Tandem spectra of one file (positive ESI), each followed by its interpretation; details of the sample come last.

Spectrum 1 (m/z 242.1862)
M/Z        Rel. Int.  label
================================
60.0080    4          CH2NO2+
67.0541    5          C5H7+
69.0700    8          C5H9+
70.0652    4          C4H8N+
84.0808    41         C5H10N+
85.0396    13         C3H5N2O+
86.0963    35         C5H12N+
102.0152   4
112.0754   15         C6H10NO+
113.0342   9          C4H5N2O2+
113.1071   25         C6H13N2+
124.0392   5          C6H6NO2+
129.1025   5          C6H13N2O+
141.1022   27         C7H13N2O+
150.0916   5          C9H12NO+ loss of C3H12N2O
152.1431   12         C10H18N+ loss of C2H6N2O2
169.0969   10         C8H13N2O2+ loss of C4H11N
178.0862   17
197.1649   17         C11H21N2O+ loss of CH3NO
203.9897   6
207.2197   5
224.0918   42
225.1597   82         C12H21N2O2+ loss of NH3
242.1862   100        C12H24N3O2+ (precursor)
ID: C12H24N3O2+; most likely C12H23N3O2 as [M+H]+. No structure assigned. Retention 2.5 min.
Ranked candidates for C12H23N3O2 [M+H]+: 3-(4-aminobutyl)-6-(2-methylpropyl)piperazine-2,5-dione, CC(C)CC1NC(=O)C(CCCCN)NC1=O 0.40; 3-(4-aminobutyl)-6-[(2S)-butan-2-yl]piperazine-2,5-dione, CCC(C)C1NC(=O)C(CCCCN)NC1=O (in silico) 0.10; other 0.50

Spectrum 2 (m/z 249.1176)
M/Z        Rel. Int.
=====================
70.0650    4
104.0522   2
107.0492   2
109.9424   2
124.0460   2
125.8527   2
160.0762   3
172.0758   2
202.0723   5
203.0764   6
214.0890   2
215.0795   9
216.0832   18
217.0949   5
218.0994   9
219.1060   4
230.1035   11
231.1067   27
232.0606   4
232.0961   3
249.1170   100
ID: Best ion formula, uncertain: C11H14N5O2+. The selected precursor is its M+1 isotope peak. Retention 3.0 min.

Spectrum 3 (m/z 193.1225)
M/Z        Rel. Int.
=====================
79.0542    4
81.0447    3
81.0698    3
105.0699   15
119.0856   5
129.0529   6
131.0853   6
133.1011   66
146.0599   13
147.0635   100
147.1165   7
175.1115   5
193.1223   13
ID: The ion is C12H17O2+. Much of the strong signal is not assigned to this ion. Retention 3.7 min.

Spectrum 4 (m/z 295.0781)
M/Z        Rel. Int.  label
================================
57.0702    2
58.9952    40         C2H3S+
67.0544    2
79.0542    2
81.0699    3
84.0807    7          C5H10N+
86.0057    7          C3H4NS+
86.9898    23         C3H3OS+
95.0854    2
100.0211   2
105.0694   2
107.0494   2
108.0112   30         C2H6NO2S+
126.0219   77         C2H8NO3S+
142.0685   18         C7H12NS+
162.1302   2
191.0721   2
193.9943   5          C5H8NO3S2+
212.0046   43         C5H10NO4S2+ loss of C5H9N
251.1170   2
280.1210   2
295.0779   100        C10H19N2O4S2+ (precursor)
ID: C10H19N2O4S2+; most likely C10H18N2O4S2 as [M+H]+. No structure assigned. Likely class: Carboxylic acids and derivatives. Retention 4.0 min.
Ranked candidates for C10H18N2O4S2 [M+H]+: CCC(C)C1=NC(C(=O)NCCS(=O)(=O)O)CS1 0.49; other 0.51

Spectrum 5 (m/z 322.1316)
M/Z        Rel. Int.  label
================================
55.0544    5          C4H7+
67.0543    10         C5H7+
79.0541    10         C6H7+
81.0697    38         C6H9+
84.0809    7          C5H10N+
93.0697    16         C7H9+
94.9099    4
95.0854    11         C7H11+
105.0697   10         C8H9+
107.0856   33         C8H11+
109.0646   13         C7H9O+
109.1011   11         C8H13+
119.0857   5          C9H11+
120.0806   7          C8H10N+
120.1083   4
123.0806   9          C8H11O+
123.1167   15         C9H15+
126.0221   39         C2H8NO3S+
127.0755   15         C7H11O2+
132.0805   4          C9H10N+
133.1014   24         C10H13+
135.1168   4          C10H15+
136.0752   7          C8H10NO+
151.1118   100        C10H15O+
179.1065   100        C11H15O2+
304.1201   43         C13H22NO5S+ loss of H2O
322.1315   21         C13H24NO6S+ (precursor)
ID: Best ion formula, uncertain: C13H24NO6S+. Retention 4.3 min.

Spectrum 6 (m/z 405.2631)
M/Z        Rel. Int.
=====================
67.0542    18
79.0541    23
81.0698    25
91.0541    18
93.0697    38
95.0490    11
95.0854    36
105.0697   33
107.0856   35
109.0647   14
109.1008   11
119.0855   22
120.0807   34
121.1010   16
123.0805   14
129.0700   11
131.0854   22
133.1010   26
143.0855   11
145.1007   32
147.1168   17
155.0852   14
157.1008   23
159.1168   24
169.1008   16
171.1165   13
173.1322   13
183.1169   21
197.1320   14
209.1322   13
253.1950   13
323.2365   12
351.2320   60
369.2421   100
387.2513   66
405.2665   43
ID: Mass differences fit 2 H2O to 369.2421, 3 H2O to 351.2320. Low-mass fragments fit 173.1322 C13H17+, 171.1165 C13H15+, 169.1008 C13H13+, 159.1168 C12H15+, 157.1008 C12H13+, 155.0852 C12H11+, 147.1168 C11H15+, 145.1007 C11H13+, 143.0855 C11H11+, 133.1010 C10H13+, 131.0854 C10H11+, 129.0700 C10H9+, 123.0805 C8H11O+, 120.0807 C8H10N+, 119.0855 C9H11+, 109.1008 C8H13+, 109.0647 C7H9O+, 107.0856 C8H11+, 105.0697 C8H9+, 95.0854 C7H11+, 95.0490 C6H7O+, 93.0697 C7H9+, 91.0541 C7H7+, 81.0698 C6H9+, 79.0541 C6H7+, 67.0542 C5H7+. Commonly read as 120.0807 (phenylalanine immonium), 91.0541 (benzyl or tropylium), though other structures fit. Retention 5.1 min.

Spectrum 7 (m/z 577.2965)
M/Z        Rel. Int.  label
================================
67.0541    12         C5H7+
70.0653    6          C4H8N+
75.0262    100        C3H7S+
79.0543    6          C6H7+
81.0697    10         C6H9+
91.0615    6
92.0525    17         C3H10NS+
95.0853    18         C7H11+
102.1063   5
107.0852   7          C8H11+
119.0858   7          C9H11+
121.1015   7
133.1010   9          C10H13+
157.1014   6          C12H13+
178.8254   6
186.0005   7
209.1315   17
221.1327   8          C17H17+
227.1420   8          C16H19O+
235.1478   8
335.2365   30
426.2812   22
444.2928   55
462.3041   35
480.3123   24         C27H46NO4S+ loss of H3NO3S
560.2684   19
ID: C27H49N2O7S2+; most likely C27H45NO7S2 as [M+NH4]+. No structure assigned. Likely class: Steroids and steroid derivatives. Retention 5.7 min.
Ranked candidates for C27H45NO7S2 [M+NH4]+: CSCCNC(=O)CCC(C)C1CCC2C3C(=O)CC4CC(OS(=O)(=O)O)CCC4(C)C3CC(O)C12C (in silico) 0.20; other 0.80

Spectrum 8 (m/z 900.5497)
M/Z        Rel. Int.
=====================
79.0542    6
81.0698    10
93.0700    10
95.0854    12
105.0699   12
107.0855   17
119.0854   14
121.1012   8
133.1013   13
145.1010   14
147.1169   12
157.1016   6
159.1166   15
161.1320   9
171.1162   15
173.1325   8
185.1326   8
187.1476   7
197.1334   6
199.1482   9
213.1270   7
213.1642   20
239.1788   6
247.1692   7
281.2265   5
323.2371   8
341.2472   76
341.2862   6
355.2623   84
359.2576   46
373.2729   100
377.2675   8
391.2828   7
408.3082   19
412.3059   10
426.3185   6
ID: Low-mass fragments fit 173.1325 C13H17+, 171.1162 C13H15+, 161.1320 C12H17+, 159.1166 C12H15+, 157.1016 C12H13+, 147.1169 C11H15+, 145.1010 C11H13+, 133.1013 C10H13+, 119.0854 C9H11+, 107.0855 C8H11+, 105.0699 C8H9+, 95.0854 C7H11+, 93.0700 C7H9+, 81.0698 C6H9+, 79.0542 C6H7+. Retention 5.7 min.

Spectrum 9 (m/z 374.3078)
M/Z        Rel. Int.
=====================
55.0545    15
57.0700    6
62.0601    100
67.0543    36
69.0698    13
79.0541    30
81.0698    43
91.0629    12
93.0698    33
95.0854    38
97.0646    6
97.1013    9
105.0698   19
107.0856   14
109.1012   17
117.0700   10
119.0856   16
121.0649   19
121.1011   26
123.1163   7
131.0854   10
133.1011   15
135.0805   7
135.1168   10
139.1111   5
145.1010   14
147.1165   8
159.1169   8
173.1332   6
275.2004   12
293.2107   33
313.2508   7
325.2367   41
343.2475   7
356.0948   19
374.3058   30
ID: Low-mass fragments fit 159.1169 C12H15+, 147.1165 C11H15+, 145.1010 C11H13+, 135.1168 C10H15+, 135.0805 C9H11O+, 133.1011 C10H13+, 131.0854 C10H11+, 123.1163 C9H15+, 121.0649 C8H9O+, 119.0856 C9H11+, 117.0700 C9H9+, 109.1012 C8H13+, 107.0856 C8H11+, 105.0698 C8H9+, 97.1013 C7H13+, 97.0646 C6H9O+, 95.0854 C7H11+, 93.0698 C7H9+, 81.0698 C6H9+, 79.0541 C6H7+, 69.0698 C5H9+, 67.0543 C5H7+, 62.0601 C2H8NO+, 57.0700 C4H9+, 55.0545 C4H7+. Retention 8.3 min.

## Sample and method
Source: Mus musculus
Acquired on: Q Exactive
Material: feces
Genotype: Baat knockout
Extract: 70% methanol
Study: BAAT knockout mouse metabolome
Keywords: Mouse, bile acid, BAAT
